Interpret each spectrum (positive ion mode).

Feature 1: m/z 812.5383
101.0693 (32), 166.0605 (31), 184.0721 (999), 185.0667 (45, C5H13O7+), 203.1733 (35), 207.9956 (488), 209.0074 (35), 258.1480 (39), 265.2519 (67, C18H33O+), 274.0863 (31), 339.2850 (85), 341.3075 (49), 363.2881 (56, C23H39O3+), 366.1290 (31), 368.1478 (38), 389.2960 (49), 399.1700 (37), 441.2370 (35), 477.2426 (33), 535.4016 (34), 540.2289 (32), 587.6612 (35), 601.6243 (49), 603.5372 (63, C39H71O4+), 605.5414 (53), 606.5905 (34), 614.6542 (34), 623.4498 (31), 625.8699 (40), 627.5328 (142, C41H71O4+ (C3H8NO6P lost)), 628.5425 (163, C37H75NO4P+ (C7H4O6 lost)), 629.5436 (282), 630.5512 (152), 630.6142 (41), 670.4382 (32), 725.5009 (31)
Result: Likely the lipid PS 38:4 (C44H78NO10P, [M+H]+). Retention time: 6.5 min.

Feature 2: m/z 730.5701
91.0488 (75), 121.1068 (66), 124.9976 (79), 163.0578 (73), 184.0723 (999), 185.0745 (80), 209.1279 (69, C9H22O3P+), 244.1687 (78, C16H22NO+), 259.2024 (84), 263.2539 (97), 265.2541 (83, C18H33O+), 270.0800 (80), 274.1139 (69), 337.2725 (587, C21H37O3+), 338.2732 (236), 339.2903 (227, C21H39O3+), 340.2906 (130), 350.1197 (76), 367.1039 (97), 367.3195 (143, C23H43O3+), 390.2711 (132), 392.2872 (138), 414.7350 (76), 426.4572 (66), 509.2431 (66), 570.1371 (103), 585.8439 (67), 587.5720 (79, C40H75O2+ (CH6NO5P lost)), 588.5245 (69), 589.5140 (72), 591.5748 (85, C39H75O3+ (C2H6NO4P lost)), 592.6042 (66, C39H78NO2+ (C2H3O5P lost)), 607.2603 (91), 633.2756 (76), 664.6340 (67), 716.9781 (71)
Result: Best ion formula, uncertain: C41H81NO7P+. Retention time: 6.6 min.

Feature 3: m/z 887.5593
129.0988 (87), 203.1888 (82), 217.1144 (83), 242.1899 (73), 243.1540 (82), 258.1250 (95), 283.0155 (364, C15H8O4P+), 341.2989 (324), 359.1805 (77), 383.2117 (91), 396.7102 (92), 397.3156 (74), 453.0396 (82), 519.2242 (83), 563.2048 (75), 610.7567 (94), 626.5264 (146), 627.5333 (999, C41H71O4+), 628.5298 (265), 629.5484 (263, C41H73O4+), 629.6055 (76), 630.5457 (118), 708.3673 (78), 740.4666 (122), 741.4681 (137, C40H70O10P+ (C7H14O3 lost)), 745.4651 (87), 748.3758 (97), 783.6973 (122), 826.3383 (89), 837.9113 (103), 843.5112 (74), 859.4227 (78), 859.9764 (73), 867.5325 (74), 885.3759 (502), 885.5149 (79)
Result: Likely the lipid PI 38:4 (C47H83O13P, [M+H]+). Retention time: 6.5 min.

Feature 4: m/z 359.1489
105.0335 (591, C7H5O+ benzoyl), 106.0362 (92), 149.0593 (999, C9H9O2+ from *CCOC(=O)c1ccccc1), 150.0609 (105)
Result: [M+H]+ of C20H22O6, probably Triethylene glycol dibenzoate, O=C(OCCOCCOCCOC(=O)c1ccccc1)c1ccccc1. Retention time: 6.4 min.
Ranked candidates for C20H22O6 [M+H]+: Triethylene glycol dibenzoate, O=C(OCCOCCOCCOC(=O)c1ccccc1)c1ccccc1: 0.89; other: 0.11

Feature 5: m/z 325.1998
87.0411 (59), 106.0472 (99), 107.0468 (127), 108.0563 (71), 111.0430 (190, C6H7O2+), 123.0502 (87), 124.9997 (70), 125.0686 (81), 135.0410 (57), 135.0832 (76), 135.1145 (157), 137.0151 (76), 141.0985 (99), 145.0354 (106), 149.0884 (74), 151.1099 (76, C10H15O+ (C8H14O4 lost)), 153.0533 (142, C8H9O3+ (C10H20O2 lost)), 161.0943 (115, C11H13O+ (C7H16O4 lost)), 162.0656 (59), 163.1077 (73), 175.0708 (64), 181.1270 (105), 182.1201 (64), 191.1088 (556), 192.1105 (71), 193.0810 (66), 196.0974 (82), 209.1154 (999, C12H17O3+ (C6H12O2 lost)), 210.1177 (142), 221.1103 (57), 226.1049 (81), 228.2311 (70), 234.9874 (57), 237.1142 (93), 239.1199 (111), 251.1264 (63, C14H19O4+ (C4H10O lost))
Result: Best ion formula, uncertain: C18H29O5+. Retention time: 6.6 min.

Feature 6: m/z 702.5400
133.0976 (44), 134.0999 (47), 145.0564 (50), 177.1622 (46, C13H21+), 184.0733 (999), 185.0741 (83), 233.0308 (64), 262.1646 (50), 268.1665 (46), 272.1677 (43), 310.3005 (50), 337.2713 (80, C21H37O3+), 339.2898 (248, C21H39O3+), 340.2897 (65), 341.1547 (60), 341.3059 (80, C21H41O3+), 342.2317 (59), 364.2592 (123), 371.1516 (43), 383.1965 (47), 392.2966 (42), 429.2245 (88), 437.1155 (43), 442.7467 (63), 444.3380 (52), 445.1693 (45), 504.7442 (68), 514.5159 (71, C32H68NO3+ (C7H9O4P lost)), 562.5226 (46), 601.7144 (45), 603.5255 (41), 604.5429 (56, C35H75NO4P+ (C4H2O3 lost)), 617.3262 (41), 643.2961 (46), 670.8760 (79), 699.7720 (46)
Result: Best ion formula, uncertain: C39H77NO7P+. Class: Glycerophospholipids. Retention time: 6.7 min.

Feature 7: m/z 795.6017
81.0695 (59, C6H9+), 86.0994 (64), 95.0836 (73), 129.0965 (69), 173.0200 (58), 184.0718 (999), 184.1157 (66), 185.0804 (97, C9H13O4+), 186.0787 (62), 220.9272 (54), 266.2487 (82, C17H32NO+), 268.2719 (47), 337.2056 (53), 338.2813 (70), 341.3045 (72), 342.3013 (80, C20H40NO3+), 353.2880 (57), 355.3098 (78), 384.2682 (63), 422.2678 (48), 437.1975 (47), 440.9527 (51), 475.2763 (70, C24H44O7P+), 552.2732 (58), 603.5401 (57), 605.5434 (127), 606.5495 (520), 607.3475 (72), 607.5511 (406), 608.5518 (234), 613.5388 (48), 656.6180 (51), 672.9550 (51), 694.2249 (62), 734.3228 (88), 747.4129 (58)
Result: A weak lead: SM 40:5;O3, C45H83N2O7P, [M+H]+. Retention time: 6.6 min.

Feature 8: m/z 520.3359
104.0785 (57), 104.1049 (150), 133.0860 (57), 184.0719 (999), 184.0965 (103, C9H14NO3+), 185.0747 (89), 190.9649 (44), 202.1491 (36), 256.0401 (43), 257.0265 (42), 277.0954 (40), 291.1848 (57), 324.8330 (36), 337.0992 (36), 358.1330 (53), 368.1915 (46), 374.1816 (39), 393.0976 (37), 436.2564 (34), 443.2586 (54, C23H40O6P+ (C3H11NO lost)), 453.1696 (41), 459.2188 (47), 462.2323 (34), 478.3217 (41), 502.3159 (47), 507.5045 (61), 520.3345 (102, precursor)
Result: A weak lead: LPC 18:2, C26H50NO7P, [M+H]+. Retention time: 6.5 min.

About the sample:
Sample origin: Homo sapiens
Acquired on: maXis
Preparation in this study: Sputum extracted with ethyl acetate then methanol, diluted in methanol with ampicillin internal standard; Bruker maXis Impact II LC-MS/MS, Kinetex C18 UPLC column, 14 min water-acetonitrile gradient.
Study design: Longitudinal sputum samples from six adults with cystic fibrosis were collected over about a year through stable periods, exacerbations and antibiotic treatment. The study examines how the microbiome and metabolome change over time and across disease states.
Clinical group: cystic fibrosis
Method: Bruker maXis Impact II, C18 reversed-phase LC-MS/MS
Extract: ethyl acetate and methanol
Material: sputum
Study: Longitudinal CF Sputum Samples
Tags: Cystic Fibrosis
Accession: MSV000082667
